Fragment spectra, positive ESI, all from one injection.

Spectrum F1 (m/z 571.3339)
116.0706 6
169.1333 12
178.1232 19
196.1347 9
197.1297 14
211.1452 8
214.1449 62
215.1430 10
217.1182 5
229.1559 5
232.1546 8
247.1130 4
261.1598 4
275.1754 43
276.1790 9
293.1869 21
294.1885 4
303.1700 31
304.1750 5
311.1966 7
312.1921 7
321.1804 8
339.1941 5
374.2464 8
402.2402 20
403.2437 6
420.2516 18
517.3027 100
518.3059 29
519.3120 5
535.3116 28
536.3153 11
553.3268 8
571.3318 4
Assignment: Precursor loses 2 H2O to 535.3116, 3 H2O to 517.3027. By mass alone: 116.0706 C5H10NO2+. No formula scored well. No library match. Retention 3.3 min.

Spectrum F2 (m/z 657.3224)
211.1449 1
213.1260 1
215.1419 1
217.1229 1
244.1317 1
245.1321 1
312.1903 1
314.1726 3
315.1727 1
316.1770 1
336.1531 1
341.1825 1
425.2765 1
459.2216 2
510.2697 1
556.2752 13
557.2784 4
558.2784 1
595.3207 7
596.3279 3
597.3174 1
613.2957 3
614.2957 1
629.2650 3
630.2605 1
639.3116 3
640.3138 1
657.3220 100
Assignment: Ion C30H46N6NaO9+, likely [M+Na]+ of C30H46N6O9; structure open. This ion alone may not settle the call. Retention 3.1 min.
Peaks:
m/z 217.1229 C14H17O2+
m/z 244.1317 C13H19NNaO2+
m/z 245.1321 C19H17+
m/z 312.1903 C13H27N3NaO4+
m/z 314.1726 C17H25NNaO3+
m/z 315.1727 C21H24NaO+
m/z 336.1531 C14H23N3NaO5+
m/z 341.1825 C15H25N4O5+
m/z 595.3207 C29H44N6NaO6+ loss of CH2O3
m/z 613.2957 C28H42N6NaO8+ loss of C2H4O
m/z 639.3116 C30H44N6NaO8+ loss of H2O
m/z 657.3220 precursor

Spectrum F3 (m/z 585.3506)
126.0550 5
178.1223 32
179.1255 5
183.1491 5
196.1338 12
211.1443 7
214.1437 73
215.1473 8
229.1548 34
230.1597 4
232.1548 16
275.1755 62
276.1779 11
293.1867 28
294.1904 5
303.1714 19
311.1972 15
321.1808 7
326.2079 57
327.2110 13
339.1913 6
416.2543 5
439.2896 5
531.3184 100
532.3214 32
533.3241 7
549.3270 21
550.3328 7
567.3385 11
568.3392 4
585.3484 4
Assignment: Precursor loses H2O to 567.3385, 3 H2O to 531.3184. No formula scored well. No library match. Retention 3.5 min.

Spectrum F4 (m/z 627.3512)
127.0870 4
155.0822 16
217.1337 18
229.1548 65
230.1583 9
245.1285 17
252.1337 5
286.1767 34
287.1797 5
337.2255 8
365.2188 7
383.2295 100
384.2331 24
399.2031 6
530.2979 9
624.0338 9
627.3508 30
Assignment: [M+H]+ of C32H46N6O7; probably Isoleucine, L-prolyl-phenylalanyl-prolylglycyl-prolyl-, CCC(C)C(NC(=O)C1CCCN1C(=O)CNC(=O)C1CCCN1C(=O)C(Cc1ccccc1)NC(=O)C1CCCN1)C(=O)O or a near isomer. Likely class: Polypeptides. Retention 3.6 min.
Peaks:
m/z 127.0870 C6H11N2O+
m/z 155.0822 C7H11N2O2+
m/z 217.1337 C13H17N2O+
m/z 229.1548 C11H21N2O3+
m/z 245.1285 C14H17N2O2+
m/z 252.1337 C12H18N3O3+
m/z 286.1767 C13H24N3O4+
m/z 365.2188 C18H29N4O4+
m/z 383.2295 C18H31N4O5+
m/z 399.2031 C21H27N4O4+
m/z 530.2979 C27H40N5O6+ loss of C5H7NO
m/z 627.3508 precursor
Candidates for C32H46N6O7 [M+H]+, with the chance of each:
Isoleucine, L-prolyl-phenylalanyl-prolylglycyl-prolyl-, CCC(C)C(NC(=O)C1CCCN1C(=O)CNC(=O)C1CCCN1C(=O)C(Cc1ccccc1)NC(=O)C1CCCN1)C(=O)O (70%)
CC(C)CC(NC(=O)C1CCCN1C(=O)CNC(=O)C1CCCN1C(=O)C(Cc1ccccc1)NC(=O)C1CCCN1)C(=O)O (in silico) (3%)
other (27%)

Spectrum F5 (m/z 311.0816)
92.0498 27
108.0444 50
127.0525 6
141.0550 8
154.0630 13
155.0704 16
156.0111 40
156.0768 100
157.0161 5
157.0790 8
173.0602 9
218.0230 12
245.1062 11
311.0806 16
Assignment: Likely Sulfadimethoxine, COc1cc(NS(=O)(=O)c2ccc(N)cc2)nc(OC)n1 (C12H14N4O4S, [M+H]+). Likely class: Benzene and substituted derivatives. Retention 3.9 min.
Peaks:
m/z 92.0498 C6H6N+ (piece *c1ccc(N)cc1)
m/z 108.0444 C6H6NO+
m/z 141.0550 C7H9O3+ loss of C5H6N4OS
m/z 154.0630 C8H10O3+•
m/z 155.0704 C8H11O3+ loss of C4H4N4OS
m/z 156.0111 C6H6NO2S+ (piece *S(=O)(=O)c1ccc(N)cc1)
m/z 156.0768 C6H10N3O2+ (piece *Nc1cc(OC)nc(OC)n1)
m/z 218.0230 C6H8N3O4S+ (piece *S(=O)(=O)Nc1cc(OC)nc(OC)n1)
m/z 311.0806 precursor
Candidates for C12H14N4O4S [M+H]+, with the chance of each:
Sulfadimethoxine, COc1cc(NS(=O)(=O)c2ccc(N)cc2)nc(OC)n1 (78%)
sulphamoprine, COc1cc(OC)nc(NS(=O)(=O)c2ccc(N)cc2)n1 (9%)
Sulfadoxine, COc1ncnc(NS(=O)(=O)c2ccc(N)cc2)c1OC (5%)
other (8%)

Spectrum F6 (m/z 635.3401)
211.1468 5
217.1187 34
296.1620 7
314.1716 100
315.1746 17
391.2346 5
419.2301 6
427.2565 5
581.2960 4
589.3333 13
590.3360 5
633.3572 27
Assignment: Ion C30H47N6O9+, likely [M+H]+ of C30H46N6O9; structure open. Retention 3.2 min.
Peaks:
m/z 217.1187 C9H17N2O4+
m/z 314.1716 C14H24N3O5+
m/z 391.2346 C20H31N4O4+
m/z 419.2301 C21H31N4O5+
m/z 427.2565 C20H35N4O6+
m/z 589.3333 C29H45N6O7+ loss of CH2O2
Candidates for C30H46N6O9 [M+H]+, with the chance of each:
CC(C)CC(NC(=O)C1CCCN1C(=O)C1CCC(=O)N1)C(=O)N1CCCC1C(=O)N1CCCC1C(=O)NC(C(=O)O)C(C)O (in silico) (13%)
CCC(C)C(NC(=O)C1CCCN1C(=O)C1CCC(=O)N1)C(=O)N1CCCC1C(=O)N1CCCC1C(=O)NC(C(=O)O)C(C)O (in silico) (3%)
other (84%)

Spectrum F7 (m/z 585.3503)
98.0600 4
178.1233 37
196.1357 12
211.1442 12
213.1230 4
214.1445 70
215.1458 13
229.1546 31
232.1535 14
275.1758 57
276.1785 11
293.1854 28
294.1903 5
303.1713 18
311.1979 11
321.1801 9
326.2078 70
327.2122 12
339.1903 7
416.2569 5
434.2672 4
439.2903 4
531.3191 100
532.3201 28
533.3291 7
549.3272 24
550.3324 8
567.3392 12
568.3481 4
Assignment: Precursor loses H2O to 567.3392, 3 H2O to 531.3191. Formula candidates: C28H49N4O9+ (score 0.39, explains 85%). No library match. Retention 3.4 min.

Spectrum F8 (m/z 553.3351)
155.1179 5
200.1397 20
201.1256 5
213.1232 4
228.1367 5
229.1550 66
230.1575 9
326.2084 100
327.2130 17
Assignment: [M+H]+ of C26H44N6O7; a weak lead is CCC(C)C(NC(=O)C(N)CC(N)=O)C(=O)N1CCCC1C(=O)N1CCCC1C(=O)NC(CC(C)C)C(=O)O or something close to it. Likely class: Polypeptides. Retention 3.4 min.
Peaks:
m/z 155.1179 C8H15N2O+
m/z 200.1397 C9H18N3O2+
m/z 213.1232 C10H17N2O3+
m/z 229.1550 C11H21N2O3+
m/z 326.2084 C16H28N3O4+
Candidates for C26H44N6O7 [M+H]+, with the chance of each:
CCC(C)C(NC(=O)C(N)CC(N)=O)C(=O)N1CCCC1C(=O)N1CCCC1C(=O)NC(CC(C)C)C(=O)O (30%)
CCC(C)C(NC(=O)C1CCCN1C(=O)C1CCCN1C(=O)C(NC(=O)C(N)CC(N)=O)C(C)CC)C(=O)O (in silico) (10%)
other (60%)

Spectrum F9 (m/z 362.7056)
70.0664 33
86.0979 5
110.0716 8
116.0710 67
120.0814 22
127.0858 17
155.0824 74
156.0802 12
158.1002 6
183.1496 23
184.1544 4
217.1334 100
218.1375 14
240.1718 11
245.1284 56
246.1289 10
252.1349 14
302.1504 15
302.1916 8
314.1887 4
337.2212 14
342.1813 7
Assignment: By mass alone: 120.0814 C8H10N+, 116.0710 C5H10NO2+, 110.0716 C5H8N3+. Often a marker: 120.0814 (phenylalanine immonium); isomers are possible. No formula scored well. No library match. Retention 3.7 min.

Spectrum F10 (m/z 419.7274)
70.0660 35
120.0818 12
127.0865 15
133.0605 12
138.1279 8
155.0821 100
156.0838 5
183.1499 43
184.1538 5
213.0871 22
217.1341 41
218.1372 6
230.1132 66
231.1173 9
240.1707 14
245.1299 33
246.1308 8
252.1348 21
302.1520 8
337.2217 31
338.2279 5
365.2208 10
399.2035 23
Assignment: By mass alone: 155.0821 C7H11N2O2+, 138.1279 C9H16N+, 127.0865 C6H11N2O+. No formula scored well. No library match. Retention 3.5 min.

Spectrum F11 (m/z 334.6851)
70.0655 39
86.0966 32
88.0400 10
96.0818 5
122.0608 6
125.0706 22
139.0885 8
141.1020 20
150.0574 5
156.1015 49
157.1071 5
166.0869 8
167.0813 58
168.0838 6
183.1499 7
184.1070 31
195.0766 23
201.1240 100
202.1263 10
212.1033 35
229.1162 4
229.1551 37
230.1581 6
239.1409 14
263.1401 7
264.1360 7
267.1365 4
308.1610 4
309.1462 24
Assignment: By mass alone: 86.0966 C5H12N+, 70.0655 C4H8N+. Often a marker: 86.0966 (leucine or isoleucine immonium), 70.0655 (proline immonium); isomers are possible. No formula scored well. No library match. Retention 3.3 min.

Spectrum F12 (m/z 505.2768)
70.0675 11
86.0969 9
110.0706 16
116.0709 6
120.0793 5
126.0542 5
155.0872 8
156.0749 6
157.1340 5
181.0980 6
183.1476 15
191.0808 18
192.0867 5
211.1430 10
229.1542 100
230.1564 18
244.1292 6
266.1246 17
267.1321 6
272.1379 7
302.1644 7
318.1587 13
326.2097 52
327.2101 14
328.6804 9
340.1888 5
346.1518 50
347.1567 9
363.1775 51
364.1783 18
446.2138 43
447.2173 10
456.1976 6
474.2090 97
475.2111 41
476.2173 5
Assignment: By mass alone: 116.0709 C5H10NO2+, 86.0969 C5H12N+. No formula scored well. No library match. Retention 3.6 min.

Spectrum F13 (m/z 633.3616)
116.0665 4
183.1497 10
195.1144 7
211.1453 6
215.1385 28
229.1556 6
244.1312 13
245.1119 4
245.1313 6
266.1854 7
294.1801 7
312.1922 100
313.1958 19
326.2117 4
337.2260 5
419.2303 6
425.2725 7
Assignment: Ion C31H49N6O8+, likely [M+H]+ of C31H48N6O8; structure open. Retention 3.7 min.
Peaks:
m/z 183.1497 C10H19N2O+
m/z 215.1385 C10H19N2O3+
m/z 229.1556 C11H21N2O3+
m/z 312.1922 C15H26N3O4+
m/z 326.2117 C21H28NO2+
m/z 419.2303 C21H31N4O5+
m/z 425.2725 C16H37N6O7+

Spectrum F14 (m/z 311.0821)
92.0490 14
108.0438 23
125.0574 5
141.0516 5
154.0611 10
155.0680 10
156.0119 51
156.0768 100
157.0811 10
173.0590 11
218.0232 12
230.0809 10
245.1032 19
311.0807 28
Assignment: Likely Sulfadimethoxine, COc1cc(NS(=O)(=O)c2ccc(N)cc2)nc(OC)n1 (C12H14N4O4S, [M+H]+). Likely class: Benzene and substituted derivatives. Retention 3.8 min.
Peaks:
m/z 92.0490 C6H6N+ (piece *c1ccc(N)cc1)
m/z 108.0438 C6H6NO+
m/z 154.0611 C6H8N3O2+ (piece *Nc1cc(OC)nc(OC)n1)
m/z 156.0119 C6H6NO2S+ (piece *S(=O)(=O)c1ccc(N)cc1)
m/z 156.0768 C6H10N3O2+ (piece *Nc1cc(OC)nc(OC)n1)
m/z 218.0232 C6H8N3O4S+ (piece *S(=O)(=O)Nc1cc(OC)nc(OC)n1)
m/z 230.0809 C11H10N4O2+•
m/z 245.1032 C12H13N4O2+ loss of H2O2S
m/z 311.0807 precursor
Candidates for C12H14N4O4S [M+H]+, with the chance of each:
Sulfadimethoxine, COc1cc(NS(=O)(=O)c2ccc(N)cc2)nc(OC)n1 (79%)
sulphamoprine, COc1cc(OC)nc(NS(=O)(=O)c2ccc(N)cc2)n1 (9%)
Sulfadoxine, COc1ncnc(NS(=O)(=O)c2ccc(N)cc2)c1OC (5%)
other (7%)

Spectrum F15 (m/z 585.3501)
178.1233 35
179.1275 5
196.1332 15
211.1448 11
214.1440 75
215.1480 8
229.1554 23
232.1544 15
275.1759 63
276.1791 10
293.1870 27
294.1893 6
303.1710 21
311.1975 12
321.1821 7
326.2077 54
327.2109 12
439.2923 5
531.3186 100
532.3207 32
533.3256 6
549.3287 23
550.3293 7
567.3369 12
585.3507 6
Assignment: Precursor loses 2 H2O to 549.3287, 3 H2O to 531.3186. No formula scored well. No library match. Retention 3.4 min.

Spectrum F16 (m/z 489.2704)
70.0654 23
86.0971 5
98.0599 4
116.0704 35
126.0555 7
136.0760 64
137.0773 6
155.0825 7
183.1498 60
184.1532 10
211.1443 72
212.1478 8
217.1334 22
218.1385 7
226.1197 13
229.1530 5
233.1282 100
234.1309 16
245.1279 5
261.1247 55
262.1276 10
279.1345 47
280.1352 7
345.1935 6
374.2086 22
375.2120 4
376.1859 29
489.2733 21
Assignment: [M+H]+ of C25H36N4O6; a weak lead is CC(C)CC(N)C(=O)N1CCCC1C(=O)NC(Cc1ccc(O)cc1)C(=O)N1CCCC1C(=O)O or something close to it. Likely class: Polypeptides. Retention 3.1 min.
Peaks:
m/z 70.0654 C4H8N+
m/z 86.0971 C5H12N+
m/z 98.0599 C5H8NO+
m/z 116.0704 C5H10NO2+
m/z 126.0555 C6H8NO2+
m/z 136.0760 C8H10NO+
m/z 155.0825 C7H11N2O2+
m/z 183.1498 C10H19N2O+
m/z 211.1443 C11H19N2O2+
m/z 217.1334 C13H17N2O+
m/z 226.1197 C10H16N3O3+
m/z 233.1282 C13H17N2O2+
m/z 245.1279 C14H17N2O2+
m/z 279.1345 C14H19N2O4+
m/z 374.2086 C20H28N3O4+ loss of C5H9NO2
m/z 376.1859 C19H26N3O5+ loss of C6H11NO
m/z 489.2733 precursor
Candidates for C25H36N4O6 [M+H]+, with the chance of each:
CC(C)CC(N)C(=O)N1CCCC1C(=O)NC(Cc1ccc(O)cc1)C(=O)N1CCCC1C(=O)O (34%)
CCC(C)C(N)C(=O)N1CCCC1C(=O)NC(Cc1ccc(O)cc1)C(=O)N1CCCC1C(=O)O (in silico) (6%)
other (60%)

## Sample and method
Source: Homo sapiens
Instrument: maXis
Study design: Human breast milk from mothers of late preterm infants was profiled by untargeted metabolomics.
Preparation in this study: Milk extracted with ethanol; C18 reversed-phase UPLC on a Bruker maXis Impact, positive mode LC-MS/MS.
Clinical group: healthy
Method: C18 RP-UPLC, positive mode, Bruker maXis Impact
Extract: ethanol
Material: breast milk
